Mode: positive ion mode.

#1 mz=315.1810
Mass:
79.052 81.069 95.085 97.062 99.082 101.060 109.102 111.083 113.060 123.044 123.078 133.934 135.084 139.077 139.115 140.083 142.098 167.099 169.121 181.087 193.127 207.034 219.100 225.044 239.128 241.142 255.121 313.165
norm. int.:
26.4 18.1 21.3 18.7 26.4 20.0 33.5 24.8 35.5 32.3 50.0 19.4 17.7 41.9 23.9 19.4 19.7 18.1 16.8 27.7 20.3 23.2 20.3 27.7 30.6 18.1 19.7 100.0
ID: Tentative composition C16H27O6+. Much of the strong signal is not assigned to this ion. Retention 594 s.

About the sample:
Source: Eggerthella lenta
Mass spectrometer: maXis
Preparation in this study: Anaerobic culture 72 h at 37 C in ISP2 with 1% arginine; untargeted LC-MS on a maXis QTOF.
Sample: medium: ISP2 with 1% arginine; setting: anaerobic, 37 C; strain: 16A; method: maXis; time: 72 h
Title: UCSF E lenta cultures of 30 isolates
Accession: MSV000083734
